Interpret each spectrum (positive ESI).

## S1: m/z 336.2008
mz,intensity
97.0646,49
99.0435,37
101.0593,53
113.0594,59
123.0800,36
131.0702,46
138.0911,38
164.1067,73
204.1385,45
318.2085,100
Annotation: The ion is C15H30NO7+. Another ion of the same compound would help confirm this. tR 2.9 min.
Annotated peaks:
- 97.0646: C6H9O+
- 99.0435: C5H7O2+
- 101.0593: C5H9O2+
- 113.0594: C6H9O2+
- 123.0800: C8H11O+
- 131.0702: C6H11O3+
- 138.0911: C8H12NO+
- 164.1067: C10H14NO+
- 204.1385: C13H18NO+

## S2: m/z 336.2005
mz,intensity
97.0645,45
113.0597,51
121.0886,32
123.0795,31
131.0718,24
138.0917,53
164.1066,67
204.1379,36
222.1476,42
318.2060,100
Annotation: The ion is C15H30NO7+. Another ion of the same compound would help confirm this. tR 3.1 min.
Annotated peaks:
- 97.0645: C6H9O+
- 113.0597: C6H9O2+
- 121.0886: C8H11N+•
- 123.0795: C8H11O+
- 131.0718: C9H9N+•
- 138.0917: C8H12NO+
- 164.1066: C10H14NO+
- 204.1379: C13H18NO+
- 222.1476: C13H20NO2+

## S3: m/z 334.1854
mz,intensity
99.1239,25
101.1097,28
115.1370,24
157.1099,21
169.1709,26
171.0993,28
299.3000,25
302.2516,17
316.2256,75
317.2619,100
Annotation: The ion is C15H28NO7+. A better scan would help confirm this. Some main peaks are unassigned, so the spectrum may be mixed. tR 2.8 min.

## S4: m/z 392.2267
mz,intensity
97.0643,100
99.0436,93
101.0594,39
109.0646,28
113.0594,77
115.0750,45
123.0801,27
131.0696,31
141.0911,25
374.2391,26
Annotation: Tentative composition C18H34NO8+. tR 3.0 min.
Annotated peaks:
- 97.0643: C6H9O+
- 99.0436: C5H7O2+
- 101.0594: C5H9O2+
- 109.0646: C7H9O+
- 113.0594: C6H9O2+
- 115.0750: C6H11O2+
- 123.0801: C8H11O+
- 131.0696: C6H11O3+
- 141.0911: C8H13O2+

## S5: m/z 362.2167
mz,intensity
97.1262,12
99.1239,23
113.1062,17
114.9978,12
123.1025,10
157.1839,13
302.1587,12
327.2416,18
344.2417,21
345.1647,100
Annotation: The ion is C17H32NO7+. A better scan would help confirm this. Some main peaks are unassigned, so the spectrum may be mixed. tR 3.4 min.

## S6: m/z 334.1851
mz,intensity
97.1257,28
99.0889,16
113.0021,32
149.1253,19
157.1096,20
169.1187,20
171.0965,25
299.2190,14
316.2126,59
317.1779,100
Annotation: The ion is C15H28NO7+. A better scan would help confirm this. Some main peaks are unassigned, so the spectrum may be mixed. tR 3.2 min.

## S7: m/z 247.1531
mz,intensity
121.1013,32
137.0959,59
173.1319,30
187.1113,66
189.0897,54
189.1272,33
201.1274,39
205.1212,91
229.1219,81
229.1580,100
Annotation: Fragments with one fitting formula: 121.1013 C9H13+. tR 3.1 min.

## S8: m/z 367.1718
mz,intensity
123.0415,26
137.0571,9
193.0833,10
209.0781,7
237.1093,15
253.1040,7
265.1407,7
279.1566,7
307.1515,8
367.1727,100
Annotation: C17H28NaO7+; most likely C17H28O7 as [M+Na]+. No structure assigned. tR 2.8 min.
Annotated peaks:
- 123.0415: C5H8NaO2+
- 137.0571: C6H10NaO2+
- 193.0833: C9H14NaO3+
- 209.0781: C9H14NaO4+
- 237.1093: C11H18NaO4+
- 253.1040: C11H18NaO5+
- 265.1407: C13H22NaO4+
- 279.1566: C14H24NaO4+
- 307.1515: C15H24NaO5+
- 367.1727: precursor

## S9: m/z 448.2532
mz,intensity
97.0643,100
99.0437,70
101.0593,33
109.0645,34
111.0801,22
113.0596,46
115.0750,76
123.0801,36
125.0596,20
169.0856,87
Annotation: Tentative composition C21H38NO9+. tR 3.5 min.
Annotated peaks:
- 97.0643: C6H9O+
- 99.0437: C5H7O2+
- 101.0593: C5H9O2+
- 109.0645: C7H9O+
- 111.0801: C7H11O+
- 113.0596: C6H9O2+
- 115.0750: C6H11O2+
- 123.0801: C8H11O+
- 125.0596: C7H9O2+
- 169.0856: C9H13O3+

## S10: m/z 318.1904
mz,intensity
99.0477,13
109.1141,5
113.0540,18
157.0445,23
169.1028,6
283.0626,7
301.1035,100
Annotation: The ion is C15H28NO6+. A better scan would help confirm this. Some main peaks are unassigned, so the spectrum may be mixed. tR 3.4 min.

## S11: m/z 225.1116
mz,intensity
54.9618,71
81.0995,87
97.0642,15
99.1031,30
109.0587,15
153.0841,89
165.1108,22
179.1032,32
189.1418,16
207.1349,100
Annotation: The ion is C12H17O4+. A better scan would help confirm this. Some main peaks are unassigned, so the spectrum may be mixed. tR 3.3 min.

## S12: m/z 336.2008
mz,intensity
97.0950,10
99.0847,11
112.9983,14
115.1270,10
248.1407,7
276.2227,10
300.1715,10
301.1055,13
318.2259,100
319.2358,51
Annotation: Tentative composition C15H30NO7+. Another ion of the same compound would help confirm this. Some main peaks are unassigned, so the spectrum may be mixed. tR 3.0 min.

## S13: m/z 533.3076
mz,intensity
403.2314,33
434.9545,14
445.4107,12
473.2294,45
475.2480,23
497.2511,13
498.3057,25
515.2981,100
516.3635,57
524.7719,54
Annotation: Tentative composition C28H46NaO8+. A better scan would help confirm this. Some main peaks are unassigned, so the spectrum may be mixed. tR 3.0 min.

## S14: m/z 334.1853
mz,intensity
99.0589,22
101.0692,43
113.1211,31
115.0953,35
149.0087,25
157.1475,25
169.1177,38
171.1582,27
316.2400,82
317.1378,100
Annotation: The ion is C15H28NO7+. A better scan would help confirm this. Some main peaks are unassigned, so the spectrum may be mixed. tR 3.4 min.

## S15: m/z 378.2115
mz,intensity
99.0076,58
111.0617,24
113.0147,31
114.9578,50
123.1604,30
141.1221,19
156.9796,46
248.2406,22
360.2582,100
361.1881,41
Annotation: Fragments with one fitting formula: 99.0076 C4H3O3+. tR 2.9 min.

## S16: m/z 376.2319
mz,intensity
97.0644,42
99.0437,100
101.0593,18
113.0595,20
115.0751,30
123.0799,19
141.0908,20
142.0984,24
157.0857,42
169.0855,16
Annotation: C18H34NO7+; most likely C18H30O7 as [M+NH4]+. No structure assigned. A better scan would help confirm this. tR 3.2 min.
Annotated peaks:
- 97.0644: C6H9O+
- 99.0437: C5H7O2+
- 101.0593: C5H9O2+
- 113.0595: C6H9O2+
- 115.0751: C6H11O2+
- 123.0799: C8H11O+
- 141.0908: C8H13O2+
- 157.0857: C8H13O3+
- 169.0855: C9H13O3+

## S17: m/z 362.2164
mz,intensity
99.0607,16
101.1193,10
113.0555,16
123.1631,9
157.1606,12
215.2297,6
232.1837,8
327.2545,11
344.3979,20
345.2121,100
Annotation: The ion is C17H32NO7+. A better scan would help confirm this. tR 3.2 min.

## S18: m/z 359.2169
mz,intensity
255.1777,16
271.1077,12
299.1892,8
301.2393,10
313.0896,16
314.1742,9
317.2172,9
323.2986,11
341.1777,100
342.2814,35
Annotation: The ion is C17H31N2O6+. Another ion of the same compound would help confirm this. Some main peaks are unassigned, so the spectrum may be mixed. tR 3.5 min.

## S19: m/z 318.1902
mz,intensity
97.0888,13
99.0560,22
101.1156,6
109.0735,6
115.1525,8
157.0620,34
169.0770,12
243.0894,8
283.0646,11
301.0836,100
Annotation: The ion is C15H28NO6+. A better scan would help confirm this. Some main peaks are unassigned, so the spectrum may be mixed. tR 3.3 min.

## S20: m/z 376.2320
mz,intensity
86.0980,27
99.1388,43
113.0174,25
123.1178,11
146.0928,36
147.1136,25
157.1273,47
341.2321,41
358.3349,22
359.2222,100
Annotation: The ion is C18H34NO7+. A better scan would help confirm this. tR 3.4 min.

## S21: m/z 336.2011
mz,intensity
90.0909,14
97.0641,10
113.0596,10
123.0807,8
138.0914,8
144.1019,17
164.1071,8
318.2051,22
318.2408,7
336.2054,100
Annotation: Fragments with one fitting formula: 164.1071 C10H14NO+, 144.1019 C7H14NO2+, 138.0914 C8H12NO+, 123.0807 C8H11O+, 113.0596 C6H9O2+, 90.0909 C4H12NO+. tR 3.4 min.

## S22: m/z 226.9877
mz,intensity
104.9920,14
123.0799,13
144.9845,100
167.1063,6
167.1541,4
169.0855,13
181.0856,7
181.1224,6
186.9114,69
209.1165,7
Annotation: Probably not a sample metabolite as such: salt cluster ion, C4H7O5Na4+. tR 2.7 min.

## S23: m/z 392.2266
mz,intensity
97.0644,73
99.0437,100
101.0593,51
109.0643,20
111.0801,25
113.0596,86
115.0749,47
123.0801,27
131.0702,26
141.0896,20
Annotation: Tentative composition C18H34NO8+. tR 3.5 min.
Annotated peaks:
- 97.0644: C6H9O+
- 99.0437: C5H7O2+
- 101.0593: C5H9O2+
- 109.0643: C7H9O+
- 111.0801: C7H11O+
- 113.0596: C6H9O2+
- 115.0749: C6H11O2+
- 123.0801: C8H11O+
- 131.0702: C6H11O3+

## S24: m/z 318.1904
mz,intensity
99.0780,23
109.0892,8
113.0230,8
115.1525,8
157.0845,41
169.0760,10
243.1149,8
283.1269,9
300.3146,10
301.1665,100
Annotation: The ion is C15H28NO6+. A better scan would help confirm this. tR 2.9 min.

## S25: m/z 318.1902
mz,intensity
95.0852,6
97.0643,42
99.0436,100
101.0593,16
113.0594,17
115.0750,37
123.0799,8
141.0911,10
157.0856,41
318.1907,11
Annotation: C15H28NO6+; most likely C15H24O6 as [M+NH4]+. No structure assigned. tR 3.2 min.
Structure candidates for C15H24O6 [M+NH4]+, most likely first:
- CC=COC1C(C2COC(C)(C)O2)OC2OC(C)(C)OC21, p=0.11
- something else, p=0.89
Annotated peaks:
- 95.0852: C7H11+
- 97.0643: C6H9O+
- 99.0436: C5H7O2+
- 101.0593: C5H9O2+
- 113.0594: C6H9O2+
- 115.0750: C6H11O2+
- 123.0799: C8H11O+
- 141.0911: C8H13O2+
- 157.0856: C8H13O3+
- 318.1907: precursor

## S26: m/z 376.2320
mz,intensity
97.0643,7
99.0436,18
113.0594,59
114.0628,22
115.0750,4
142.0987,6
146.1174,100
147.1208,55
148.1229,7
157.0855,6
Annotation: The ion is C18H34NO7+. A better scan would help confirm this. tR 3.3 min.
Annotated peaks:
- 97.0643: C6H9O+
- 99.0436: C5H7O2+
- 113.0594: C6H9O2+
- 115.0750: C6H11O2+
- 157.0855: C8H13O3+

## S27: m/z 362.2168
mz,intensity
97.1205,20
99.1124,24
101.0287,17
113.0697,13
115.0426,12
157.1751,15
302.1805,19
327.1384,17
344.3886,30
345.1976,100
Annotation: The ion is C17H32NO7+. A better scan would help confirm this. Some main peaks are unassigned, so the spectrum may be mixed. tR 2.9 min.

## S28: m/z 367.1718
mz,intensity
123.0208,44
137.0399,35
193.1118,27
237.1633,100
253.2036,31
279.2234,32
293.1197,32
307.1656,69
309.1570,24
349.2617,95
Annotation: Tentative composition C17H28NaO7+. A better scan would help confirm this. Some main peaks are unassigned, so the spectrum may be mixed. tR 2.8 min.

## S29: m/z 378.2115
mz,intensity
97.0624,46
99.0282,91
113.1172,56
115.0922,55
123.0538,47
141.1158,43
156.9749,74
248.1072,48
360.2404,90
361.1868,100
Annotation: Tentative composition C17H32NO8+. A better scan would help confirm this. Some main peaks are unassigned, so the spectrum may be mixed. tR 3.2 min.

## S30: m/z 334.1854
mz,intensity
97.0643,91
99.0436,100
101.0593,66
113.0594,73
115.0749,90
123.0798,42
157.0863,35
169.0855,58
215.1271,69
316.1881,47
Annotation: C15H28NO7+; most likely C15H24O7 as [M+NH4]+. No structure assigned. A better scan would help confirm this. tR 2.8 min.
Annotated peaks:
- 97.0643: C6H9O+
- 99.0436: C5H7O2+
- 101.0593: C5H9O2+
- 113.0594: C6H9O2+
- 115.0749: C6H11O2+
- 123.0798: C8H11O+
- 157.0863: C8H13O3+
- 169.0855: C9H13O3+
- 215.1271: C11H19O4+

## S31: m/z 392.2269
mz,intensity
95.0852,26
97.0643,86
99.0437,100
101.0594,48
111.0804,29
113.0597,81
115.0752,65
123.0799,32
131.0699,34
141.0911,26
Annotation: Tentative composition C18H34NO8+. tR 3.3 min.
Annotated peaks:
- 95.0852: C7H11+
- 97.0643: C6H9O+
- 99.0437: C5H7O2+
- 101.0594: C5H9O2+
- 111.0804: C7H11O+
- 113.0597: C6H9O2+
- 115.0752: C6H11O2+
- 123.0799: C8H11O+
- 131.0699: C6H11O3+
- 141.0911: C8H13O2+

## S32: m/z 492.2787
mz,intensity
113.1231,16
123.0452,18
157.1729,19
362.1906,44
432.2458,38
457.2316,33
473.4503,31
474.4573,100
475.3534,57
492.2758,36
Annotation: The ion is C23H42NO10+. A better scan would help confirm this. Some main peaks are unassigned, so the spectrum may be mixed. tR 3.3 min.

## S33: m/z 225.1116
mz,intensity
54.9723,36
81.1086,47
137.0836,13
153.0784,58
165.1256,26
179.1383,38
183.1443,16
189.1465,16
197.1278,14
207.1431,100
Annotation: The ion is C12H17O4+. A better scan would help confirm this. Some main peaks are unassigned, so the spectrum may be mixed. tR 3.2 min.

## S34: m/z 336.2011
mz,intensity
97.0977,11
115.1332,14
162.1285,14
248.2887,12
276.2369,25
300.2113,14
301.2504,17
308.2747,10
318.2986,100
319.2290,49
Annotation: Tentative composition C15H30NO7+. A better scan would help confirm this. Some main peaks are unassigned, so the spectrum may be mixed. tR 3.4 min.

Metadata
MS platform: LTQ Velos ETD
Study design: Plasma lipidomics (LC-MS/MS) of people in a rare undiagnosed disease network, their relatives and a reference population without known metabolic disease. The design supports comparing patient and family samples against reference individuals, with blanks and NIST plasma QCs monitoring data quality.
Run type: blank
Method: LC-MS/MS lipidomics positive mode
Data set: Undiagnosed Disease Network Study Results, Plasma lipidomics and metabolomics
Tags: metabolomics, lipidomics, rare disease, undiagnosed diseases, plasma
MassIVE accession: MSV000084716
